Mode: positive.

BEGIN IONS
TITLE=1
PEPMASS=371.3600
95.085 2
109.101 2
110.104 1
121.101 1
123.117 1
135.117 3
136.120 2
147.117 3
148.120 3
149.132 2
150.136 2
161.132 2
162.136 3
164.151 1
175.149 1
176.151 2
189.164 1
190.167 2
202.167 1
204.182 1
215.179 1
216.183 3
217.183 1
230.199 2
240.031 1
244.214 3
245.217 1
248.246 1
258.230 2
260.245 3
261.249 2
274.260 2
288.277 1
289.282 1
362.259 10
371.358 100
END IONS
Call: Fragments with one fitting formula: 161.132 C12H17+, 149.132 C11H17+, 147.117 C11H15+, 135.117 C10H15+, 123.117 C9H15+, 121.101 C9H13+, 109.101 C8H13+, 95.085 C7H11+. Formula: undetermined. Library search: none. RT 51.2 min.

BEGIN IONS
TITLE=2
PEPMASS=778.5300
146.982 53 C2H5NaO4P+
184.073 43
465.237 3
573.487 30
595.469 100
719.461 59 C39H69NaO8P+
778.534 34 precursor
END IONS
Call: Tentative composition C42H78NNaO8P+. (p = 0.51). RT 50.3 min.

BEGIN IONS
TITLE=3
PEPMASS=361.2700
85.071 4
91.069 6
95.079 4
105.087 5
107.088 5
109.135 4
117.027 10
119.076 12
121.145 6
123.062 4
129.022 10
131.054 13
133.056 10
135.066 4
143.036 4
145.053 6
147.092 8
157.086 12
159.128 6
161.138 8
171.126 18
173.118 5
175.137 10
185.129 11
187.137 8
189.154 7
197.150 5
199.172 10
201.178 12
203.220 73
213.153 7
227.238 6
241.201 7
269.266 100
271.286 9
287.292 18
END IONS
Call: Fragments with one fitting formula: 173.118 C9H17O3+, 157.086 C8H13O3+, 147.092 C9H11N2+. Formula: undetermined. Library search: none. RT 55.5 min.

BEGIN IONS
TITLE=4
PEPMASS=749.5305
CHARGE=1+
184.018 23
185.024 6
339.352 6
341.337 2
359.259 6 C23H35O3+
360.345 7
364.323 4
388.283 37
389.270 22
390.267 12
391.338 15
392.362 4
393.362 4
480.497 4
481.492 3
493.355 4
511.459 3
564.898 3
577.588 100
578.193 2
608.682 12
617.540 3
625.570 5
651.644 13
690.600 7
691.613 8
713.696 3
731.690 37
732.753 3
END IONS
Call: Tentative composition C40H78O10P+. Another ion of the same compound would help confirm this. (p = 0.54). RT 48.4 min.

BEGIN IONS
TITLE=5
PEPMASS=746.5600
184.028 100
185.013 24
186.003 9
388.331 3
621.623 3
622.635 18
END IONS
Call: Formula candidates: C41H82NO6P2+, score 0.21. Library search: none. RT 51.2 min.

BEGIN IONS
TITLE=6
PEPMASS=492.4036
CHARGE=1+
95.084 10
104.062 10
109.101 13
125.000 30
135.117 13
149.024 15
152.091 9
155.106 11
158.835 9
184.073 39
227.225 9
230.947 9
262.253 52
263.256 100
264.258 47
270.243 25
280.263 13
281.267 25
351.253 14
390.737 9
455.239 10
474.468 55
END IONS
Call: Fragments with one fitting formula: 135.117 C10H15+, 109.101 C8H13+. Formula: undetermined. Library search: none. RT 47.9 min.

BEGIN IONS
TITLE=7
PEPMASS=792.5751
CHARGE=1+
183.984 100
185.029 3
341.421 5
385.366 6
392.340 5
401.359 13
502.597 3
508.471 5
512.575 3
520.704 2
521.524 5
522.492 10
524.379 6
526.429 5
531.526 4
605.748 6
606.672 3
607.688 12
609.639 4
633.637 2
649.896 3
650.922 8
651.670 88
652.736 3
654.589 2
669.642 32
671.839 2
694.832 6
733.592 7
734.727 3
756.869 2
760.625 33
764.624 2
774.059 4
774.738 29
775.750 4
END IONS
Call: Tentative composition C42H83NO10P+. This scan alone may not settle the call. Some main peaks are unassigned, so the spectrum may be mixed. RT 49.8 min.

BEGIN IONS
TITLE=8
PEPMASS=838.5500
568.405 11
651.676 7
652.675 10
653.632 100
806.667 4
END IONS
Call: Tentative composition C46H79NO10P+. The selected precursor is its M+2 isotope peak. RT 50.1 min.

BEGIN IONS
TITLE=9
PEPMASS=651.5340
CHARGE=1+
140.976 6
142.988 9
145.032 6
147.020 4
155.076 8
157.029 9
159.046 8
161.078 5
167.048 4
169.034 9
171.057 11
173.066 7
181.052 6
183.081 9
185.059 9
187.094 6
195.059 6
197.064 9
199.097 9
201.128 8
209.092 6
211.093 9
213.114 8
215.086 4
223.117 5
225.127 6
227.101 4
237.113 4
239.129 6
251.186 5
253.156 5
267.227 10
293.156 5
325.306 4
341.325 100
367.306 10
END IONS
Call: Ion formula C43H71O4+; adduct and structure open. This scan alone may not settle the call. Some main peaks are unassigned, so the spectrum may be mixed. RT 56.1 min.

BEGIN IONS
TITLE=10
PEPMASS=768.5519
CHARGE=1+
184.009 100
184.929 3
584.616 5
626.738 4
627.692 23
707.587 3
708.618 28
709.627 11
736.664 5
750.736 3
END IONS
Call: Tentative composition C43H79NO8P+. RT 51.7 min.

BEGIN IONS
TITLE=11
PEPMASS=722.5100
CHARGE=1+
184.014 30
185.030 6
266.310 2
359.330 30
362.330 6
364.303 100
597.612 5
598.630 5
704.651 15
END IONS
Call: Ion formula C41H73NO7P+; adduct and structure open. This scan alone may not settle the call. RT 53.1 min.

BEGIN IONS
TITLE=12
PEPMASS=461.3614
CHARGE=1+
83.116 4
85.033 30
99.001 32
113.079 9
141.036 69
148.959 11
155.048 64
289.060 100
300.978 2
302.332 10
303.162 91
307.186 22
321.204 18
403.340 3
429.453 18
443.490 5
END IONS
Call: Tentative composition C29H49O4+. The call may need more than this one scan. Some main peaks are unassigned, so the spectrum may be mixed. RT 49.5 min.

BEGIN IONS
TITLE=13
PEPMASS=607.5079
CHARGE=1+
91.054 16 C7H7+
93.069 26 C7H9+
95.048 2
95.085 40 C7H11+
97.064 22 C6H9O+
97.101 15 C7H13+
105.044 3
105.070 10 C8H9+
107.085 20 C8H11+
109.101 23 C8H13+
111.116 4 C8H15+
117.070 9 C9H9+
119.085 10 C9H11+
121.101 31 C9H13+
123.117 10 C9H15+
129.070 6 C10H9+
131.085 11 C10H11+
133.101 7 C10H13+
135.117 23 C10H15+
137.133 3
143.085 4 C11H11+
145.101 8 C11H13+
147.117 3
149.133 7 C11H17+
157.102 5 C12H13+
159.116 5 C12H15+
161.132 3
169.100 3
171.116 3
173.132 2
185.132 2
279.268 100 C19H35O+
309.223 3
439.704 2
589.505 2
607.506 23 precursor
END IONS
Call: Tentative composition C41H67O3+. RT 54.8 min.

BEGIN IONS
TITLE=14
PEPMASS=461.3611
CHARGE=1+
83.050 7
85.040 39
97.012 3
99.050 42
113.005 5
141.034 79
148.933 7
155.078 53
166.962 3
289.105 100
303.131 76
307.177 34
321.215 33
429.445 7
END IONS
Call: Fragments with one fitting formula: 85.040 C3H5N2O+, 83.050 C5H7O+. Formula: undetermined. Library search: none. RT 48.4 min.

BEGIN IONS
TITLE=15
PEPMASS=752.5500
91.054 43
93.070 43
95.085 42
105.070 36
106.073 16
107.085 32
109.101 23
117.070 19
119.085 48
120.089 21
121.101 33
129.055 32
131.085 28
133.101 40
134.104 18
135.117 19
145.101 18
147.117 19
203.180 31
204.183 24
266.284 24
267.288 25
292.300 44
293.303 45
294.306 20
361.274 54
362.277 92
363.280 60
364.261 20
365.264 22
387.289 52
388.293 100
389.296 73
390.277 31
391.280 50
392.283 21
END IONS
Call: Fragments with one fitting formula: 147.117 C11H15+, 145.101 C11H13+, 135.117 C10H15+, 133.101 C10H13+, 131.085 C10H11+, 129.055 C6H9O3+, 121.101 C9H13+, 119.085 C9H11+, 117.070 C9H9+, 109.101 C8H13+, 107.085 C8H11+, 105.070 C8H9+, 95.085 C7H11+, 93.070 C7H9+, 91.054 C7H7+. Often a marker: 91.054 (benzyl or tropylium); isomers are possible. Formula: undetermined. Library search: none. RT 55.7 min.

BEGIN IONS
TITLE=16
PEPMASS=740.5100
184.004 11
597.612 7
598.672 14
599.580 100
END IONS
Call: Tentative composition C41H73NO8P+. The selected precursor is its M+2 isotope peak. RT 51.3 min.

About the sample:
Organism or sample type: Papio anubis
Instrument: LTQ Orbitrap Velos (Thermo Scientific)
Preparation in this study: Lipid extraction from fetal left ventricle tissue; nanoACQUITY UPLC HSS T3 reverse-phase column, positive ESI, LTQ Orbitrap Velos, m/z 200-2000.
Material: fetal cardiac tissue
Project: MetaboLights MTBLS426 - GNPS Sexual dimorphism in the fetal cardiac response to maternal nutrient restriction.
